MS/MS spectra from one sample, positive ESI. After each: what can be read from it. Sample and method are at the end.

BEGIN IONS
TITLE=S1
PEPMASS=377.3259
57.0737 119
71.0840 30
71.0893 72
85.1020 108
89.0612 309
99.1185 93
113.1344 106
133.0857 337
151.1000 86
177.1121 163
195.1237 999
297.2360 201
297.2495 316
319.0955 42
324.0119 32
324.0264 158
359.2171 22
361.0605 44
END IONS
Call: Small ions: 113.1344 C8H17+, 99.1185 C7H15+, 89.0612 C4H9O2+, 85.1020 C6H13+. No confident formula. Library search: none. Retention time: 1331 s.

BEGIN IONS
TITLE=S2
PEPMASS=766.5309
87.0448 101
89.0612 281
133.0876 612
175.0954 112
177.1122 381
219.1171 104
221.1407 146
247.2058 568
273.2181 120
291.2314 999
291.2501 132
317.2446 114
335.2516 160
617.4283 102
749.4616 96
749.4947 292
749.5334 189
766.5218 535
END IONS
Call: Small ions: 89.0612 C4H9O2+, 87.0448 C4H7O2+. No confident formula. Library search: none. Retention time: 1331 s.

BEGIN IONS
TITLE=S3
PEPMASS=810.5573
71.0871 74 C5H11+
87.0465 87
89.0608 374 C4H9O2+
131.0711 84 C6H11O3+
133.0851 463 C6H13O3+
165.0905 132 C10H13O2+
177.1117 368 C8H17O4+
221.1373 100 C10H21O5+
247.2060 429 C17H27O+
255.1617 105 C14H23O4+
273.2146 164
279.1627 113
289.2296 86
291.2303 999 C19H31O2+
317.2525 90
335.2576 164 C21H35O3+
793.5220 571
810.5506 178 precursor
END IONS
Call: [M+NH4]+ of C41H76O14; best candidate, uncertain: CCCCCCCCCc1ccc(OCCOCCOCCOCCOCCOCCOCCOCCOCCOCCOCCOCCOCCO)cc1. Class: Phenol ethers. Retention time: 1332 s.
Possible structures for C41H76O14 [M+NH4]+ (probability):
- CCCCCCCCCc1ccc(OCCOCCOCCOCCOCCOCCOCCOCCOCCOCCOCCOCCOCCO)cc1 0.68
- other 0.32

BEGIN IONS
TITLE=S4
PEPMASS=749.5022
85.0999 47 C6H13+
87.0450 68 C4H7O2+
89.0606 291 C4H9O2+
131.0717 89 C6H11O3+
133.0850 368 C6H13O3+
147.0815 45 C10H11O+
165.0914 131 C10H13O2+
175.0983 82 C8H15O4+
177.1119 155 C8H17O4+
191.1068 80 C12H15O2+
193.1188 121
209.1232 89
235.1298 63
247.2067 455 C17H27O+
273.2157 75
289.2493 47
291.2325 999 C19H31O2+
317.2514 119 C21H33O2+
END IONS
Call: Tentative composition C39H73O13+. Retention time: 1333 s.

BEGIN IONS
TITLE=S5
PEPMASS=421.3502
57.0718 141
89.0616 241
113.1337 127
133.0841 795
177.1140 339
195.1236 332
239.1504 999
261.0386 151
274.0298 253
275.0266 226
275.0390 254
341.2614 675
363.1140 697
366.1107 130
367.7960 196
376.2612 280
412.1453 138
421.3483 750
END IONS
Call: Likely formula C23H48O6 ([M+H]+, ion C23H49O6+). Retention time: 1334 s.

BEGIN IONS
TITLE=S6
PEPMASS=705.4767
71.0863 60 C5H11+
87.0432 63 C4H7O2+
89.0606 410 C4H9O2+
131.0700 139 C6H11O3+
133.0841 562
147.0798 67 C10H11O+
165.0919 75 C10H13O2+
167.0980 53
175.0941 127
177.1122 248 C8H17O4+
191.1014 57
209.1179 49 C12H17O3+
247.2051 545 C17H27O+
273.2253 61
289.2409 61 C16H33O4+
291.2310 999 C19H31O2+
317.2486 83 C21H33O2+
335.2434 162 C17H35O6+
END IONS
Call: [M+H]+ of C37H68O12; a weak lead is CCCCCCCCCc1ccc(OCCOCCOCCOCCOCCOCCOCCOCCOCCOCCOCCO)cc1 or something close to it. Class: Phenol ethers. Retention time: 1334 s.
Possible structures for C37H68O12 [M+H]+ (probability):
- CCCCCCCCCc1ccc(OCCOCCOCCOCCOCCOCCOCCOCCOCCOCCOCCO)cc1 0.39
- other 0.61

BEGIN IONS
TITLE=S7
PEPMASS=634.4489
89.0618 210
131.0705 94 C6H11O3+
133.0866 463 C6H13O3+
149.0950 110 C10H13O+
165.0904 175 C10H13O2+
175.0979 125 C8H15O4+
177.1138 318 C8H17O4+
209.1138 102
235.1368 108
247.2062 345 C17H27O+
273.2255 175
291.2338 999 C19H31O2+
335.2545 300
491.2722 104
491.2951 191
617.3971 137
617.4266 806 C33H61O10+
634.4506 887 precursor
END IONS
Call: [M+NH4]+ of C33H60O10; best candidate, uncertain: Nonoxynol-9, CCCCCCCCCc1ccc(OCCOCCOCCOCCOCCOCCOCCOCCOCCO)cc1. Class: Phenol ethers. Retention time: 1336 s.
Possible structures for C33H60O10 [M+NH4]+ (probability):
- Nonoxynol-9, CCCCCCCCCc1ccc(OCCOCCOCCOCCOCCOCCOCCOCCOCCO)cc1 0.50
- CCC(C)CCC(CC)c1ccc(OCCOCCOCCOCCOCCOCCOCCOCCOCCO)cc1 0.07
- CCC(C)CC(C)(CC)c1ccc(OCCOCCOCCOCCOCCOCCOCCOCCOCCO)cc1 0.06
- CCCCCCC(C)(C)c1ccc(OCCOCCOCCOCCOCCOCCOCCOCCOCCO)cc1 0.05
- other 0.32

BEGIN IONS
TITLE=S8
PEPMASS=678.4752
89.0601 219 C4H9O2+
133.0856 449 C6H13O3+
147.0799 82 C10H11O+
165.0946 95
167.1035 87
175.1022 65
177.1137 276 C8H17O4+
193.1191 59
209.1179 91 C12H17O3+
221.1390 77 C10H21O5+
247.2083 392 C17H27O+
289.2488 69
291.2305 999 C19H31O2+
335.2436 74 C17H35O6+
335.2570 65 C21H35O3+
447.2574 66 C22H39O9+
661.4473 660 C35H65O11+
661.5037 92
END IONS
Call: Likely formula C35H64O11 ([M+NH4]+, ion C35H68NO11+). Retention time: 1336 s.
Possible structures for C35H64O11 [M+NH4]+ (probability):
- CCCCCCCCCc1ccc(OCCOCCOCCOCCOCCOCCOCCOCCOCCOCCO)cc1 0.27
- CCCCCCC(C)(C)c1ccc(OCCOCCOCCOCCOCCOCCOCCOCCOCCOCCO)cc1 0.16
- CC(C)CC(C)CC(C)c1ccc(OCCOCCOCCOCCOCCOCCOCCOCCOCCOCCO)cc1 0.04
- other 0.53

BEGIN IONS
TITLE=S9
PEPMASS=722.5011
89.0616 287 C4H9O2+
131.0674 96
133.0869 525 C6H13O3+
147.0795 95 C10H11O+
177.1140 325 C8H17O4+
247.2042 235 C17H27O+
247.2184 113
253.1438 80 C14H21O4+
273.2230 120 C19H29O+
291.2338 999 C19H31O2+
299.1899 77
317.2595 99
335.2558 281 C21H35O3+
579.3500 168
705.4394 104
705.4753 332 C37H69O12+
705.5115 222
722.5098 537 precursor
END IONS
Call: [M+NH4]+ of C37H68O12; a weak lead is CCCCCCCCCc1ccc(OCCOCCOCCOCCOCCOCCOCCOCCOCCOCCOCCO)cc1 or something close to it. Retention time: 1336 s.
Possible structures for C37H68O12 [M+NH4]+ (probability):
- CCCCCCCCCc1ccc(OCCOCCOCCOCCOCCOCCOCCOCCOCCOCCOCCO)cc1 0.26
- CCCCCCC(C)(C)c1ccc(OCCOCCOCCOCCOCCOCCOCCOCCOCCOCCOCCO)cc1 0.14
- CCC(C)CCC(CC)c1ccc(OCCOCCOCCOCCOCCOCCOCCOCCOCCOCCOCCO)cc1 0.03
- other 0.57

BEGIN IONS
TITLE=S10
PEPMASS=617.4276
71.0869 76 C5H11+
85.1042 147
89.0610 220 C4H9O2+
121.0699 82
131.0710 158 C6H11O3+
133.0833 317
147.0802 71 C10H11O+
149.0934 78
165.0961 150
177.1114 177 C8H17O4+
209.1213 154
235.1366 130
247.2040 681 C17H27O+
247.2210 242
273.2181 140
291.2043 91
291.2326 999 C19H31O2+
335.2574 136 C21H35O3+
END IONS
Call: [M+H]+ of C33H60O10; probably Nonoxynol-9, CCCCCCCCCc1ccc(OCCOCCOCCOCCOCCOCCOCCOCCOCCO)cc1 or a near isomer. Retention time: 1337 s.
Possible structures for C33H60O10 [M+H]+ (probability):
- Nonoxynol-9, CCCCCCCCCc1ccc(OCCOCCOCCOCCOCCOCCOCCOCCOCCO)cc1 0.36
- CCC(C)CC(C)(CC)c1ccc(OCCOCCOCCOCCOCCOCCOCCOCCOCCO)cc1 0.13
- CCC(C)CCC(CC)c1ccc(OCCOCCOCCOCCOCCOCCOCCOCCOCCO)cc1 0.09
- CCCCCCC(C)(C)c1ccc(OCCOCCOCCOCCOCCOCCOCCOCCOCCO)cc1 0.06
- other 0.36

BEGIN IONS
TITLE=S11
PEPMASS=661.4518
85.1048 179
87.0449 87 C4H7O2+
89.0604 389 C4H9O2+
121.0642 88 C8H9O+
131.0700 92 C6H11O3+
133.0861 659 C6H13O3+
147.0736 81
149.0966 98 C10H13O+
163.1132 128 C11H15O+
175.1044 159
177.1164 248
177.1355 89
247.2090 721
273.2307 210
289.2517 136 C20H33O+
291.2306 999 C19H31O2+
317.2612 214
503.1814 90
END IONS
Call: [M+H]+ of C35H64O11; a weak lead is CCCCCCCCCc1ccc(OCCOCCOCCOCCOCCOCCOCCOCCOCCOCCO)cc1 or something close to it. Retention time: 1337 s.
Possible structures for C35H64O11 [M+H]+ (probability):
- CCCCCCCCCc1ccc(OCCOCCOCCOCCOCCOCCOCCOCCOCCOCCO)cc1 0.35
- CCCCCCCCCc1ccccc1OCCOCCOCCOCCOCCOCCOCCOCCOCCOCCO 0.04
- other 0.61

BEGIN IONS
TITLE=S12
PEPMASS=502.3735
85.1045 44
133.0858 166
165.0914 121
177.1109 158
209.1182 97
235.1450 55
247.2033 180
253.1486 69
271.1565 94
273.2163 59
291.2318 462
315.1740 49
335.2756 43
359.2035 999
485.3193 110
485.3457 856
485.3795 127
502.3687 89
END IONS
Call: Tentative composition C27H52NO7+. Another ion of the same compound would help confirm this. Retention time: 1344 s.

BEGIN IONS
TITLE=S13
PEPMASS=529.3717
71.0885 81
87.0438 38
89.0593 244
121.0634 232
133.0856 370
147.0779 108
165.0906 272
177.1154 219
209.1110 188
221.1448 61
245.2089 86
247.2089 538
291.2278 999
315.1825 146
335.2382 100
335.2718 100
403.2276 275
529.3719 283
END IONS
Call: Likely formula C29H52O8 ([M+H]+, ion C29H53O8+). Some main peaks are unassigned, so the spectrum may be mixed. Retention time: 1344 s.

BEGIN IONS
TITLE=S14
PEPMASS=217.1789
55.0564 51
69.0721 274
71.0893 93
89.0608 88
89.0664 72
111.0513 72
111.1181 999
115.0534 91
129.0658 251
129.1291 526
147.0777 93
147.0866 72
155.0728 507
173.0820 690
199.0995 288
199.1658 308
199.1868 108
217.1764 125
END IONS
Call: Likely formula C12H24O3 ([M+H]+, ion C12H25O3+). Retention time: 1348 s.

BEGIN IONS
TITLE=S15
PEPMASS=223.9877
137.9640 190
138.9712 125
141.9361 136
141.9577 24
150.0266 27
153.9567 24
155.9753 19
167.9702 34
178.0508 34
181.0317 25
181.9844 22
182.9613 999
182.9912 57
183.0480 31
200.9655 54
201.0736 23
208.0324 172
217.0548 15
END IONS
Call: Likely inorganic or metal-containing ion. Retention time: 1348 s.

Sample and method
MS platform: TripleTOF 5600
Preparation in this study: Cell-free supernatant lyophilized, extracted with cold acetone, resuspended in water:acetonitrile 95:5. Phenyl-Hexyl nanoLC, TripleTOF 5600+ ESI positive, data-dependent acquisition.
Sample: run type: pooled QC; method: TripleTOF 5600+ positive, Phenyl-Hexyl nanoLC
Title: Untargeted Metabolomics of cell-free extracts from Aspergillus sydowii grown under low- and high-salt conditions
